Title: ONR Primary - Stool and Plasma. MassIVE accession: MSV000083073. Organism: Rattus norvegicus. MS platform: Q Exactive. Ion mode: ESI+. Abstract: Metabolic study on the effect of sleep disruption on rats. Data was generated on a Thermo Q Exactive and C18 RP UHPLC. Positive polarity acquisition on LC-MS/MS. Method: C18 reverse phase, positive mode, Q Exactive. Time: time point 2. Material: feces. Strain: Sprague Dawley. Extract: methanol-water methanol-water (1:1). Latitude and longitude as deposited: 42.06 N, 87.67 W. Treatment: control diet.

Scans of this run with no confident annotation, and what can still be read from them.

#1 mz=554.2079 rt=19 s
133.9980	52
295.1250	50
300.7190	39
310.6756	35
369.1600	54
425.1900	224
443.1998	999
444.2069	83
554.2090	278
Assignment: Best ion formula, uncertain: C26H37ClN3O6S+. Estimated probability 0.59.
Possible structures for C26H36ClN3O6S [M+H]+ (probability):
- COc1cc(COc2cc(N)c(Cl)cc2C(=O)CCC2CCN(CCNS(C)(=O)=O)CC2)cc(OC)c1: 43%
- other: 57%
Peak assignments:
- 369.1600 C24H21N2O2+
- 425.1900 C24H29N2O3S+
- 443.1998 C24H31N2O4S+
- 554.2090 C26H37ClN3O6S+ (precursor)

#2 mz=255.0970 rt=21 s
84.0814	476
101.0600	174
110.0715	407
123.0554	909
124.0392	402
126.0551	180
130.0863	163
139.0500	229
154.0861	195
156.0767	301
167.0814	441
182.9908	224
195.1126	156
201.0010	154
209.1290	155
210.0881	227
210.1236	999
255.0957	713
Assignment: Neutral losses: C5H7NO3 to 126.0551, C5H8O4 to 123.0554. Fragments with one fitting formula: 167.0814 C8H11N2O2+, 154.0861 C8H12NO2+, 139.0500 C6H7N2O2+, 130.0863 C6H12NO2+, 126.0551 C6H8NO2+, 124.0392 C6H6NO2+, 123.0554 C6H7N2O+, 110.0715 C5H8N3+, 101.0600 C5H9O2+. Possible markers: 110.0715 (histidine immonium).

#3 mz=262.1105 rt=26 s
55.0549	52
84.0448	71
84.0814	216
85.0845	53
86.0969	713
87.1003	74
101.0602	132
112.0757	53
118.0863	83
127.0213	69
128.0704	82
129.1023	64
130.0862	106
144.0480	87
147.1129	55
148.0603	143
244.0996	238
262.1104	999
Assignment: Best ion formula, uncertain: C11H20NO4S+. A better scan would help confirm this. Estimated probability 0.72.
Peak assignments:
- 55.0549 C4H7+
- 84.0448 C4H6NO+
- 84.0814 C5H10N+
- 86.0969 C5H12N+
- 101.0602 C5H9O2+
- 112.0757 C6H10NO+
- 118.0863 C5H12NO2+
- 127.0213 C6H7OS+
- 128.0704 C6H10NO2+
- 130.0862 C6H12NO2+
- 144.0480 C6H10NOS+
- 148.0603 C5H10NO4+
- 244.0996 C11H18NO3S+ (loss of H2O)
- 262.1104 C11H20NO4S+ (precursor)

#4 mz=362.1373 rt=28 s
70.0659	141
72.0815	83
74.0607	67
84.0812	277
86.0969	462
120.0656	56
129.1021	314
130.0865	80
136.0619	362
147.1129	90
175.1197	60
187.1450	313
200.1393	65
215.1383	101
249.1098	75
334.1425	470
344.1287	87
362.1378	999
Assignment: Neutral losses: CO to 334.1425. Fragments with one fitting formula: 147.1129 C6H15N2O2+, 136.0619 C5H6N5+, 130.0865 C6H12NO2+, 129.1021 C6H13N2O+, 120.0656 C4H10NO3+, 86.0969 C5H12N+, 84.0812 C5H10N+. Possible markers: 136.0619 (protonated adenine), 86.0969 (leucine or isoleucine immonium), 84.0812 (lysine or pipecolate immonium). Candidate ion formulas, none certain: C17H21ClN5O2+ 0.24; C16H21N5O3P+ 0.14.

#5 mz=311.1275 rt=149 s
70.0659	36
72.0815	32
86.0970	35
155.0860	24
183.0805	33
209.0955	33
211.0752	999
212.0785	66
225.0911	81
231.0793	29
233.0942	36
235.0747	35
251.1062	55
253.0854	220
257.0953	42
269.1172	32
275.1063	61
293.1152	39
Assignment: C19H19O4+; most likely C19H18O4 as [M+H]+. No structure assigned. Estimated probability 0.80.
Possible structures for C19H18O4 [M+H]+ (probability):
- O=C1CCc2ccc(O)c(c2)-c2cc(ccc2O)CCC(=O)C1 (in silico): 11%
- O=C1C=CC(O)Cc2ccc(O)c(c2)-c2cc(ccc2O)CC1: 6%
- other: 83%
Peak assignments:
- 211.0752 C14H11O2+
- 225.0911 C15H13O2+ (loss of C4H6O2)
- 251.1062 C17H15O2+ (loss of C2H4O2)
- 253.0854 C16H13O3+ (loss of C3H6O)
- 275.1063 C19H15O2+ (loss of 2 H2O)

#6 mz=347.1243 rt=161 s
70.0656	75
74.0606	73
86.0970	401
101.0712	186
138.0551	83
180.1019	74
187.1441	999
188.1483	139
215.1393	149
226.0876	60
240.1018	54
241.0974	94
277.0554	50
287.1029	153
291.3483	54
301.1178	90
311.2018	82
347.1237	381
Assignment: Best ion formula, uncertain: C17H19N2O6+. A better scan would help confirm this.

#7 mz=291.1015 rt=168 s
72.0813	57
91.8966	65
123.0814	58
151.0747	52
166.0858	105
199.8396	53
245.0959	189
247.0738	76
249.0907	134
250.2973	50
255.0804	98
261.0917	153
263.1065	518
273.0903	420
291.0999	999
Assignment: Neutral losses: CO to 263.1065, CH2O to 261.0917, C2H2O to 249.0907, CH2O2 to 245.0959. Fragments with one fitting formula: 72.0813 C4H10N+.

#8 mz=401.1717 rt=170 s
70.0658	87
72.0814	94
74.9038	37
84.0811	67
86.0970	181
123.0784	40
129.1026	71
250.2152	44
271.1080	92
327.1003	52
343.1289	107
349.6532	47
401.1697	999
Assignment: Fragments with one fitting formula: 129.1026 C6H13N2O+, 86.0970 C5H12N+, 84.0811 C5H10N+. Possible markers: 86.0970 (leucine or isoleucine immonium), 84.0811 (lysine or pipecolate immonium).

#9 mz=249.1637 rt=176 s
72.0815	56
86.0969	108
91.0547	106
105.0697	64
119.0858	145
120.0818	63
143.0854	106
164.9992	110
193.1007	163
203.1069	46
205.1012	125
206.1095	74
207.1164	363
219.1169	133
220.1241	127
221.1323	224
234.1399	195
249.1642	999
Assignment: Neutral losses: C2H4 to 221.1323, C3H6 to 207.1164, C4H8 to 193.1007. Fragments with one fitting formula: 143.0854 C11H11+, 119.0858 C9H11+, 105.0697 C8H9+, 91.0547 C7H7+, 86.0969 C5H12N+. Possible markers: 91.0547 (benzyl or tropylium), 86.0969 (leucine or isoleucine immonium).

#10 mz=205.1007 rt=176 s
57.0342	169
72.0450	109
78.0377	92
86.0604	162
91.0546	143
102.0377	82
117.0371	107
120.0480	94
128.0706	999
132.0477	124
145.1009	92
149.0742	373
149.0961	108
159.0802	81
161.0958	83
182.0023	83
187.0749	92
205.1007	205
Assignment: C8H17N2O2S+; most likely C8H16N2O2S as [M+H]+. No structure assigned. Likely class: Carboxylic acids and derivatives. Estimated probability 0.90.
Possible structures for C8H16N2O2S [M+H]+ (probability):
- CCC(=O)NCCC(=O)NCCS (in silico): 10%
- other: 90%
Peak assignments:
- 57.0342 C3H5O+
- 72.0450 C3H6NO+
- 78.0377 C2H8NS+
- 86.0604 C4H8NO+
- 91.0546 C7H7+
- 102.0377 C4H8NS+
- 117.0371 C5H9OS+ (loss of C3H8N2O)
- 120.0480 C4H10NOS+ (loss of C4H7NO)
- 128.0706 C6H10NO2+ (loss of C2H7NS)
- 132.0477 C5H10NOS+ (loss of C3H7NO)
- 149.0742 C5H13N2OS+ (loss of C3H4O)
- 205.1007 C8H17N2O2S+ (precursor)

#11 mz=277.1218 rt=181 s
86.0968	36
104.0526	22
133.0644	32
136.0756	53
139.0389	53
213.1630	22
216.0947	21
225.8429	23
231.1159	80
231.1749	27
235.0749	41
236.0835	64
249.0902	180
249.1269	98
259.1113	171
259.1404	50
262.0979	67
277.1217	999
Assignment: Neutral losses: H2O to 259.1113, CO to 249.1269, C2H4 to 249.0902, CH2O2 to 231.1159. Fragments with one fitting formula: 86.0968 C5H12N+. Possible markers: 86.0968 (leucine or isoleucine immonium). Candidate ion formulas, none certain: C11H21N2O4S+ 0.27.

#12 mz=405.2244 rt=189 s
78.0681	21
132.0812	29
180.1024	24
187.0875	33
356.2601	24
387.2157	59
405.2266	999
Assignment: Best ion formula, uncertain: C21H34NaO6+. A better scan would help confirm this.

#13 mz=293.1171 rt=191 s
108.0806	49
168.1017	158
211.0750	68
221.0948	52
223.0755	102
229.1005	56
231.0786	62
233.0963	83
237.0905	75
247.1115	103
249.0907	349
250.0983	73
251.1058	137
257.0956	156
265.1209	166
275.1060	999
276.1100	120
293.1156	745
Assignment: Neutral losses: H2O to 275.1060, 2 H2O to 257.0956, CH2O2 to 247.1115. Candidate ion formulas, none certain: C19H17O3+ 0.94. Assuming C19H17O3+: peaks explained: 275.1060 C19H15O2+, 257.0956 C19H13O+, 249.0907 C17H13O2+, 247.1115 C18H15O+, 237.0905 C16H13O2+, 233.0963 C17H13O+, 229.1005 C18H13+, 223.0755 C15H11O2+, 211.0750 C14H11O2+. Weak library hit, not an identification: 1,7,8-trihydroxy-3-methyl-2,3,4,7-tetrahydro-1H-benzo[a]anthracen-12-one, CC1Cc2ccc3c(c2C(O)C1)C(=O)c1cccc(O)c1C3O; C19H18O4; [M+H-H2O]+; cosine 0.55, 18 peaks.

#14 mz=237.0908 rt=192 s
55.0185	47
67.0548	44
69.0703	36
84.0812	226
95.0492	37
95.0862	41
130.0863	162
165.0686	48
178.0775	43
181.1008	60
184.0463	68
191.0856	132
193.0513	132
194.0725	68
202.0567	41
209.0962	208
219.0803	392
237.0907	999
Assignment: Neutral losses: H2O to 219.0803, CO to 209.0962, CH2O2 to 191.0856. Fragments with one fitting formula: 130.0863 C6H12NO2+, 84.0812 C5H10N+, 69.0703 C5H9+, 67.0548 C5H7+. Possible markers: 84.0812 (lysine or pipecolate immonium). Candidate ion formulas, none certain: C8H17N2O4S+ 0.08.

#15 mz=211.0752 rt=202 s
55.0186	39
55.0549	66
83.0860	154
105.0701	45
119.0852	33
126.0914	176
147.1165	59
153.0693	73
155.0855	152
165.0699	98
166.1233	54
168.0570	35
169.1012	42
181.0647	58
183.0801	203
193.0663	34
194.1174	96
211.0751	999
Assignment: Composition C14H11O2+; not identified further.

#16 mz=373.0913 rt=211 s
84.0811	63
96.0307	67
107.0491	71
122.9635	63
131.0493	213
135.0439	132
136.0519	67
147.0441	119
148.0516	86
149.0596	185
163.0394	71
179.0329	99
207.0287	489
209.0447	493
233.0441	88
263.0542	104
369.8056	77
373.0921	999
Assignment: Fragments with one fitting formula: 107.0491 C7H7O+, 84.0811 C5H10N+.

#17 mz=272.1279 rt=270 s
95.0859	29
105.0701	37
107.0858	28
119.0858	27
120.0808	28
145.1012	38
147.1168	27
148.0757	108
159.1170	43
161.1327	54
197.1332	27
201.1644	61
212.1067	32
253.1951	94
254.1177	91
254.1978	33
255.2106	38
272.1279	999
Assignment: C16H18NO3+; most likely C16H17NO3 as [M+H]+. No structure assigned. Estimated probability 0.72.
Peak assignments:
- 95.0859 C7H11+
- 105.0701 C8H9+
- 107.0858 C8H11+
- 119.0858 C9H11+
- 120.0808 C8H10N+
- 145.1012 C11H13+
- 147.1168 C11H15+
- 148.0757 C9H10NO+
- 159.1170 C12H15+
- 197.1332 C15H17+ (loss of CHNO3)
- 212.1067 C14H14NO+ (loss of C2H4O2)
- 254.1177 C16H16NO2+ (loss of H2O)
- 272.1279 C16H18NO3+ (precursor)

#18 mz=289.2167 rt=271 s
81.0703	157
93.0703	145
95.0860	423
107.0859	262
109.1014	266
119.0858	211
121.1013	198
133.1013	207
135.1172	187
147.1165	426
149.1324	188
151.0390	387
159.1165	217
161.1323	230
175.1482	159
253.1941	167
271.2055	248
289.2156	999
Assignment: Fragments with one fitting formula: 161.1323 C12H17+, 159.1165 C12H15+, 149.1324 C11H17+, 147.1165 C11H15+, 135.1172 C10H15+, 133.1013 C10H13+, 121.1013 C9H13+, 119.0858 C9H11+, 109.1014 C8H13+, 107.0859 C8H11+, 95.0860 C7H11+, 93.0703 C7H9+, 81.0703 C6H9+.

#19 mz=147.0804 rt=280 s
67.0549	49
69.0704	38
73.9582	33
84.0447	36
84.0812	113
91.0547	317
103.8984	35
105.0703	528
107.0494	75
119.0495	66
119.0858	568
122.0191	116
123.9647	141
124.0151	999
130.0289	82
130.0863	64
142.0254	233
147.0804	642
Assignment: Neutral losses: CO to 119.0858, C2H2O to 105.0703. Fragments with one fitting formula: 119.0858 C9H11+, 107.0494 C7H7O+, 105.0703 C8H9+, 91.0547 C7H7+, 84.0812 C5H10N+. Possible markers: 91.0547 (benzyl or tropylium).

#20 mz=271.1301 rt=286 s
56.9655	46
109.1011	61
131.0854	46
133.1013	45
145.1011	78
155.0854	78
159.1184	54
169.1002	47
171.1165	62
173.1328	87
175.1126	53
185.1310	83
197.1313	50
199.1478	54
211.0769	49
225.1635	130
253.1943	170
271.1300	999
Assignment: Best ion formula, uncertain: C15H20NaO3+. Estimated probability 0.65.
Peak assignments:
- 109.1011 C8H13+
- 131.0854 C10H11+
- 133.1013 C10H13+
- 145.1011 C11H13+
- 155.0854 C12H11+
- 171.1165 C13H15+
- 173.1328 C13H17+ (loss of C2H3NaO3)
- 175.1126 C12H15O+ (loss of C3H5NaO2)
- 271.1300 C15H20NaO3+ (precursor)

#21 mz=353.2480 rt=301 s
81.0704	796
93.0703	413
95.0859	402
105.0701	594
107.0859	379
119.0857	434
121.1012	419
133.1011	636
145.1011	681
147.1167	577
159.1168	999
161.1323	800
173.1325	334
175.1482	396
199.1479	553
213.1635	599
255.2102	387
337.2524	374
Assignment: Best ion formula, uncertain: C24H33O2+. A better scan would help confirm this. Estimated probability 0.77.
Peak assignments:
- 81.0704 C6H9+
- 93.0703 C7H9+
- 95.0859 C7H11+
- 105.0701 C8H9+
- 107.0859 C8H11+
- 119.0857 C9H11+
- 121.1012 C9H13+
- 133.1011 C10H13+
- 145.1011 C11H13+
- 147.1167 C11H15+
- 159.1168 C12H15+
- 161.1323 C12H17+
- 173.1325 C13H17+
- 175.1482 C13H19+
- 199.1479 C15H19+
- 213.1635 C16H21+
- 255.2102 C19H27+ (loss of C5H6O2)

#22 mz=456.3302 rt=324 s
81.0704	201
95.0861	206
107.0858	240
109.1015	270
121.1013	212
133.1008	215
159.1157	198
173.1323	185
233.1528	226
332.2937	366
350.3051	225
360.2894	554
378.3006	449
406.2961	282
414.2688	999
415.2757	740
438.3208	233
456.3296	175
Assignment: Best ion formula, uncertain: C25H46NO6+. A better scan would help confirm this. Estimated probability 0.82.
Peak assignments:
- 81.0704 C6H9+
- 95.0861 C7H11+
- 107.0858 C8H11+
- 109.1015 C8H13+
- 121.1013 C9H13+
- 133.1008 C10H13+
- 173.1323 C13H17+
- 350.3051 C22H40NO2+
- 360.2894 C23H38NO2+ (loss of C2H8O4)
- 378.3006 C23H40NO3+ (loss of C2H6O3)
- 406.2961 C24H40NO4+ (loss of CH6O2)
- 438.3208 C25H44NO5+ (loss of H2O)
- 456.3296 C25H46NO6+ (precursor)

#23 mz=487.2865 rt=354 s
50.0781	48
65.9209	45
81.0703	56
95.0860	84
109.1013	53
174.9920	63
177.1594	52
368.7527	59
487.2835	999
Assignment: Best ion formula, uncertain: C27H44NaO4S+. Another ion of the same compound would help confirm this.

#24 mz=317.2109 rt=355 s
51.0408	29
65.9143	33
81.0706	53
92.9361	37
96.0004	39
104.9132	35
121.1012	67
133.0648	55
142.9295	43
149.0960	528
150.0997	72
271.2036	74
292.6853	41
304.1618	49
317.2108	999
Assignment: C20H29O3+; most likely C20H28O3 as [M+H]+. No structure assigned. Estimated probability 0.87.
Possible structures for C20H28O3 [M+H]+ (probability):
- CC(C)C1=CC2=CCC3C(C)(C(=O)O)CCCC3(C)C2CC1=O: 13%
- Cinerin i, CC=CCC1=C(C)C(OC(=O)C2C(C=C(C)C)C2(C)C)CC1=O: 8%
- 12-Hydroxydehydroabietic Acid, CC(C)c1cc2c(cc1O)C1(C)CCCC(C)(C(=O)O)C1CC2: 5%
- other: 74%
Peak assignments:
- 81.0706 C6H9+
- 121.1012 C9H13+
- 133.0648 C9H9O+
- 149.0960 C10H13O+
- 317.2108 C20H29O3+ (precursor)

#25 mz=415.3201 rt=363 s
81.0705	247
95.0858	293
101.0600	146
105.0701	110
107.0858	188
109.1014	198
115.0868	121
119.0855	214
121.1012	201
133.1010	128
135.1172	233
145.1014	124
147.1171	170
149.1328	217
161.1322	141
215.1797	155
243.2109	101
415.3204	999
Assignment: Fragments with one fitting formula: 161.1322 C12H17+, 149.1328 C11H17+, 147.1171 C11H15+, 145.1014 C11H13+, 135.1172 C10H15+, 133.1010 C10H13+, 121.1012 C9H13+, 119.0855 C9H11+, 115.0868 C5H11N2O+, 109.1014 C8H13+, 107.0858 C8H11+, 105.0701 C8H9+, 101.0600 C5H9O2+, 95.0858 C7H11+, 81.0705 C6H9+.
